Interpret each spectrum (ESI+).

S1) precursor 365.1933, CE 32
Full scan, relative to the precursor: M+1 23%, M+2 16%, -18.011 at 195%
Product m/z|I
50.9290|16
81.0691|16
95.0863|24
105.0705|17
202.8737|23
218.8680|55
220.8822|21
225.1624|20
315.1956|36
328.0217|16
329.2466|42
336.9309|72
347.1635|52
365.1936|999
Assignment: Ion formula probably C18H30NaO6+. This ion alone may not settle the call. It comes off at 646 s.

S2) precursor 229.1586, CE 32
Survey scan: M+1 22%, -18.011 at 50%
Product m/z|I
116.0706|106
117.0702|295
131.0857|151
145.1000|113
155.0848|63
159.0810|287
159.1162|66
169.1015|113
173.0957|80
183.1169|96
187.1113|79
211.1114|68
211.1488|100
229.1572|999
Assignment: Neutral losses: H2O to 211.1488, C3H6 to 187.1113, C2H6O to 183.1169, C4H8 to 173.0957. Small ions: 169.1015 C13H13+, 131.0857 C10H11+, 117.0702 C9H9+. It comes off at 640 s.

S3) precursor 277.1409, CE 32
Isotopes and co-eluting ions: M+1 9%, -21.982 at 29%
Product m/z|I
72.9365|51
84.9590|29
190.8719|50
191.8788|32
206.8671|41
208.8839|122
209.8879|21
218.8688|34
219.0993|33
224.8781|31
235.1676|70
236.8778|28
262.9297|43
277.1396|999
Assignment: Reads as inorganic or metal-containing ion. (p = 0.80). It comes off at 647 s.

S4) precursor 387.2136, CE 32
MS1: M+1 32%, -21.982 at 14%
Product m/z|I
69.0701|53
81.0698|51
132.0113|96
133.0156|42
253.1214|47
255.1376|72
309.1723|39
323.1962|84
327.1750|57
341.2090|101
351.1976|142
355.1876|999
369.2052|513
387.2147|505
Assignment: Ion formula probably C21H32NaO5+. This ion alone may not settle the call. (p = 0.80). It comes off at 648 s.
Peak assignments: 69.0701 C5H9+ | 81.0698 C6H9+ | 341.2090 C20H30NaO3+ loss of CH2O2 | 355.1876 C20H28NaO4+ loss of CH4O | 369.2052 C21H30NaO4+ loss of H2O | 387.2147 C21H32NaO5+ (precursor)

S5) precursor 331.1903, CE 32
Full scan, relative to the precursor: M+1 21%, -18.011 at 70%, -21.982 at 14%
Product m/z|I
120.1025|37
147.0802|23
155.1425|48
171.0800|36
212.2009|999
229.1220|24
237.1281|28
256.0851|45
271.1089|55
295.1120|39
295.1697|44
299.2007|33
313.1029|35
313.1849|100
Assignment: Ion formula C20H27O4+; adduct and structure open. A better scan would help confirm this. Much of the strong signal is not assigned to this ion. It comes off at 643 s.

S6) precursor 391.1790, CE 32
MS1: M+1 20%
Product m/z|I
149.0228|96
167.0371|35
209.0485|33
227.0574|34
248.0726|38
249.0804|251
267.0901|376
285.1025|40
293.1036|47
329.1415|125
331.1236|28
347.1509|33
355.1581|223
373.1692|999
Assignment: Neutral losses: H2O to 373.1692, 2 H2O to 355.1581. It comes off at 650 s.

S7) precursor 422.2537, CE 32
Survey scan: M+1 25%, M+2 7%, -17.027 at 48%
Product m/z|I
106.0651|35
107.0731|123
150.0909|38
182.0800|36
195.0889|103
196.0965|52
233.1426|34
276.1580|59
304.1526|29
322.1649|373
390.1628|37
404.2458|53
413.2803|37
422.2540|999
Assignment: Ion formula probably C23H36NO6+. (p = 0.51). It comes off at 641 s.
Peak assignments: 106.0651 C7H8N+ | 107.0731 C7H9N+• | 150.0909 C9H12NO+ | 195.0889 C10H13NO3+• | 196.0965 C10H14NO3+ | 322.1649 C17H24NO5+ loss of C6H12O | 422.2540 C23H36NO6+ (precursor)

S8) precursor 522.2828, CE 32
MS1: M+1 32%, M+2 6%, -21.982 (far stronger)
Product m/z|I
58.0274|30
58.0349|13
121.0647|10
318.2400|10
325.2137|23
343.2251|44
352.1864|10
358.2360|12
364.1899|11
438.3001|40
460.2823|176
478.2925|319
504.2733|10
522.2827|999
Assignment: Ion formula probably C29H41NNaO6+. (p = 0.58). It comes off at 641 s.
Peak assignments: 325.2137 C20H30NaO2+ loss of C9H11NO4 | 343.2251 C20H32NaO3+ loss of C9H9NO3 | 438.3001 C28H40NO3+ loss of CHNaO3 | 460.2823 C28H39NNaO3+ loss of CH2O3 | 478.2925 C28H41NNaO4+ loss of CO2 | 522.2827 C29H41NNaO6+ (precursor)

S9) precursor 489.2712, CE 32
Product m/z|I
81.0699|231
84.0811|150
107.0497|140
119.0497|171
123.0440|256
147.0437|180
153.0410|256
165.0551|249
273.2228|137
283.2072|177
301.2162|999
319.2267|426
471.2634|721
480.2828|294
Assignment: Ion formula probably C25H37N4O6+. The call may need more than this one scan. (p = 0.66) The spectrum may be mixed. It comes off at 646 s.
Peak assignments: 81.0699 C6H9+ | 84.0811 C5H10N+ | 107.0497 C7H7O+ | 119.0497 C8H7O+ | 123.0440 C7H7O2+ | 147.0437 C9H7O2+ | 153.0410 C5H5N4O2+ | 165.0551 C9H9O3+ | 301.2162 C20H29O2+ loss of C5H8N4O4 | 319.2267 C20H31O3+ loss of C5H6N4O3
Chance of each structure for C25H36N4O6 [M+H]+: CC(C)CC(N)C(=O)N1CCCC1C(=O)N1CCCC1C(=O)NC(Cc1ccc(O)cc1)C(=O)O (in silico) (6%) | CCC(C)C(N)C(=O)N1CCCC1C(=O)N1CCCC1C(=O)NC(Cc1ccc(O)cc1)C(=O)O (in silico) (5%) | other (89%)

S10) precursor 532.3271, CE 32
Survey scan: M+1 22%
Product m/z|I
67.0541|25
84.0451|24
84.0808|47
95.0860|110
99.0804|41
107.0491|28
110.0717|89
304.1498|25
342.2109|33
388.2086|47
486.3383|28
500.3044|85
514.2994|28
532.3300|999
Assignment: Small ions: 110.0717 C5H8N3+, 107.0491 C7H7O+, 99.0804 C6H11O+, 95.0860 C7H11+, 84.0808 C5H10N+, 67.0541 C5H7+. It comes off at 655 s.

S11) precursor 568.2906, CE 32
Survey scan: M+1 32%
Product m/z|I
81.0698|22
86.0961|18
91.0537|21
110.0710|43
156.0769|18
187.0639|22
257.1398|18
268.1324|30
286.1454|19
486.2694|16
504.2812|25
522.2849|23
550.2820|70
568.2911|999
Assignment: Neutral losses: CH2O2 to 522.2849. Small ions: 156.0769 C6H10N3O2+, 110.0710 C5H8N3+, 91.0537 C7H7+, 86.0961 C5H12N+, 81.0698 C6H9+. It comes off at 640 s.

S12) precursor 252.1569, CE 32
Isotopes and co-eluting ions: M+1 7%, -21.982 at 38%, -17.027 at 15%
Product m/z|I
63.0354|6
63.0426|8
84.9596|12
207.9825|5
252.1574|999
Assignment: Ion formula C12H23NNaO3+; adduct and structure open. This ion alone may not settle the call. It comes off at 651 s.

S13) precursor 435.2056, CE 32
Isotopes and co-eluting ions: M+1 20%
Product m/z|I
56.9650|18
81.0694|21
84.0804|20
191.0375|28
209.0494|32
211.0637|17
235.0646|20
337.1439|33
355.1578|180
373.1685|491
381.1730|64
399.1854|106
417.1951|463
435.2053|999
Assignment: Neutral losses: H2O to 417.1951, 2 H2O to 399.1854. Candidate ion formulas, none certain: C21H31N4O4S+ 0.23. It comes off at 643 s.

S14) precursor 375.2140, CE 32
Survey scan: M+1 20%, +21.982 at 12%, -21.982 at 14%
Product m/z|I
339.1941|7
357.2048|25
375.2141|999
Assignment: Ion formula C20H32NaO5+; adduct and structure open. (p = 0.99). It comes off at 645 s.
Peak assignments: 357.2048 C20H30NaO4+ loss of H2O | 375.2141 C20H32NaO5+ (precursor)
Chance of each structure for C20H32O5 [M+Na]+: PGI2, CCCCCC(O)C=CC1C(O)CC2OC(=CCCCC(=O)O)CC21 (8%) | Prostaglandin E2, CCCCCC(O)C=CC1C(O)CC(=O)C1CC=CCCCC(=O)O (8%) | other (84%)

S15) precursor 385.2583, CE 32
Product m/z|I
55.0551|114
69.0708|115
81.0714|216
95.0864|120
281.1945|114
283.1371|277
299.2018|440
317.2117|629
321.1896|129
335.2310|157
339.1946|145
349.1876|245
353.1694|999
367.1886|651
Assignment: Ion formula probably C21H37O6+. The spectrum may be mixed. It comes off at 651 s.

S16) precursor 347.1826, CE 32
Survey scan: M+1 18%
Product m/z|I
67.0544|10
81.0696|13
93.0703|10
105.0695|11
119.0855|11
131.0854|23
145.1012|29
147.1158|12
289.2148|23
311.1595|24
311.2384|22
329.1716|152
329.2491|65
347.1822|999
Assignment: C18H28NaO5+; most likely C18H28O5 as [M+Na]+. No structure assigned. (p = 0.89). It comes off at 647 s.
Peak assignments: 67.0544 C5H7+ | 81.0696 C6H9+ | 93.0703 C7H9+ | 105.0695 C8H9+ | 119.0855 C9H11+ | 131.0854 C10H11+ | 145.1012 C11H13+ | 329.1716 C18H26NaO4+ loss of H2O | 347.1822 C18H28NaO5+ (precursor)

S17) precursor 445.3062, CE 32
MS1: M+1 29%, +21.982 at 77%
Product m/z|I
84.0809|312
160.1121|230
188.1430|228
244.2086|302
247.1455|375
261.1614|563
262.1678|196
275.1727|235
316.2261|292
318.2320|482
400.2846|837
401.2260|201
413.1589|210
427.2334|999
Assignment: Neutral losses: CH3NO to 400.2846. Small ions: 160.1121 C11H14N+, 84.0809 C5H10N+. It comes off at 643 s.

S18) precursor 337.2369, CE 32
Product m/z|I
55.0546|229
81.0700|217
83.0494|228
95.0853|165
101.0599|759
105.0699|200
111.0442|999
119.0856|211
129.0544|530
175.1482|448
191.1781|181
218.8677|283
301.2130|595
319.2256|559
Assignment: Neutral losses: H2O to 319.2256. Small ions: 129.0544 C6H9O3+, 119.0856 C9H11+, 111.0442 C6H7O2+, 105.0699 C8H9+, 101.0599 C5H9O2+, 95.0853 C7H11+, 83.0494 C5H7O+, 81.0700 C6H9+, 55.0546 C4H7+. The spectrum may be mixed. It comes off at 642 s.

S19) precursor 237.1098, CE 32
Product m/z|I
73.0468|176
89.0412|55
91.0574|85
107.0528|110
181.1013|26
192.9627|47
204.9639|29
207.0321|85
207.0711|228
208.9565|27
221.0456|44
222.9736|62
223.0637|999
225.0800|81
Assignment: Reads as siloxane background ion. (p = 0.95) The spectrum may be mixed. It comes off at 653 s.

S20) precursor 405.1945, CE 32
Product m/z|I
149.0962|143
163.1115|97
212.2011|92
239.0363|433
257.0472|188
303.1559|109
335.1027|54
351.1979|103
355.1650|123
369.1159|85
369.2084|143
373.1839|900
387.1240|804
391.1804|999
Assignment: Small ions: 163.1115 C11H15O+, 149.0962 C10H13O+. The spectrum may be mixed. It comes off at 640 s.

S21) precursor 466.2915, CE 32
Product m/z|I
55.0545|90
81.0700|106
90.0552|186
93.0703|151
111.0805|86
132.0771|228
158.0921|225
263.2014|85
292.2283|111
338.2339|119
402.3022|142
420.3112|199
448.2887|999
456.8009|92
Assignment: Small ions: 158.0921 C6H12N3O2+, 111.0805 C7H11O+, 93.0703 C7H9+, 90.0552 C3H8NO2+, 81.0700 C6H9+, 55.0545 C4H7+. The spectrum may be mixed. It comes off at 646 s.

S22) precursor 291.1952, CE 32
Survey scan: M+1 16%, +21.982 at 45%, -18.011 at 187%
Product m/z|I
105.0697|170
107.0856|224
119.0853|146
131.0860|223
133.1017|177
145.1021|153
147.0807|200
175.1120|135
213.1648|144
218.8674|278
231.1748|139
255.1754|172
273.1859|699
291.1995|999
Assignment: Neutral losses: H2O to 273.1859, 2 H2O to 255.1754, C2H4O2 to 231.1748. Small ions: 133.1017 C10H13+, 131.0860 C10H11+, 119.0853 C9H11+, 107.0856 C8H11+, 105.0697 C8H9+. It comes off at 644 s.

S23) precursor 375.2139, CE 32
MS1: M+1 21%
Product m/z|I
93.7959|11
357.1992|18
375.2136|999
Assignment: Ion formula C20H32NaO5+; adduct and structure open. A better scan would help confirm this. It comes off at 641 s.

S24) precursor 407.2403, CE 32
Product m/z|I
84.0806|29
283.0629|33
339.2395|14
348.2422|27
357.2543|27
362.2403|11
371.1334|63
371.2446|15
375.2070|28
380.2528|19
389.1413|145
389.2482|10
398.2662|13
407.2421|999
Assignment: Small ions: 84.0806 C5H10N+. The spectrum may be mixed. It comes off at 650 s.

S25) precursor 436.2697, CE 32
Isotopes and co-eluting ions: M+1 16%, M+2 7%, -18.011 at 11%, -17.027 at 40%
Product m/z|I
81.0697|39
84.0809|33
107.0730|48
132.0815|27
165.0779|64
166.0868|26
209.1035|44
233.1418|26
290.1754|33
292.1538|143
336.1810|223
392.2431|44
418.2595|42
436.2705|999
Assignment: Ion formula probably C24H38NO6+. (p = 0.78). It comes off at 654 s.
Peak assignments: 81.0697 C6H9+ | 84.0809 C5H10N+ | 107.0730 C7H9N+• | 132.0815 C9H10N+ | 165.0779 C9H11NO2+• | 166.0868 C9H12NO2+ | 233.1418 C14H19NO2+• | 290.1754 C17H24NO3+ loss of C7H14O3 | 292.1538 C16H22NO4+ loss of C8H16O2 | 336.1810 C18H26NO5+ loss of C6H12O | 392.2431 C22H34NO5+ loss of C2H4O | 418.2595 C24H36NO5+ loss of H2O | 436.2705 C24H38NO6+ (precursor)

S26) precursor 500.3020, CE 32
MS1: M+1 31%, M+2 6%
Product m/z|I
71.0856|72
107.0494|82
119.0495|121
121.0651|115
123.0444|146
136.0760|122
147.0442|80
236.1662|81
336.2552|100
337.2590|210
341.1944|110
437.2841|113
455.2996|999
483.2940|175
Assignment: Ion formula C29H42NO6+; adduct and structure open. A better scan would help confirm this. It comes off at 642 s.

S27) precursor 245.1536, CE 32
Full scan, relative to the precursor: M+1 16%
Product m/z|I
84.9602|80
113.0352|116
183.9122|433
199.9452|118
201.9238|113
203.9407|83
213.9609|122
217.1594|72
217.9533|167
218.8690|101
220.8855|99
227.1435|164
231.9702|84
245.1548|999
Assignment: Neutral losses: H2O to 227.1435, CO to 217.1594. It comes off at 654 s.

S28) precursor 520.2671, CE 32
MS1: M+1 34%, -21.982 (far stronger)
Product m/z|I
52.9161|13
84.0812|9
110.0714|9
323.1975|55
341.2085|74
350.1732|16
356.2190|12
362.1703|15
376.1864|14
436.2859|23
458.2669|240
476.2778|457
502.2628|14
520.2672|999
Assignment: C29H39NNaO6+; most likely C29H39NO6 as [M+Na]+. No structure assigned. (p = 0.82). It comes off at 641 s.
Peak assignments: 323.1975 C20H28NaO2+ loss of C9H11NO4 | 341.2085 C20H30NaO3+ loss of C9H9NO3 | 436.2859 C28H38NO3+ loss of CHNaO3 | 458.2669 C28H37NNaO3+ loss of CH2O3 | 476.2778 C28H39NNaO4+ loss of CO2 | 520.2672 C29H39NNaO6+ (precursor)

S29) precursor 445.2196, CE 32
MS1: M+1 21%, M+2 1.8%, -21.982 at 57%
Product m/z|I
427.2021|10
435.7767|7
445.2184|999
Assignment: Ion formula probably C23H34NaO7+. This ion alone may not settle the call. It comes off at 648 s.

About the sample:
Species: Homo sapiens
MS platform: Thermo Q Exactive HF-X Orbitrap
Run details: clinical group: low semen quality; material: seminal plasma; birth outcome: Not-live birth; seminal quality: LSQ; chromatography: Reversed phase; Acquity UPLC HSS T3 C18 (100 x 2.1mm, 1.8um)
Data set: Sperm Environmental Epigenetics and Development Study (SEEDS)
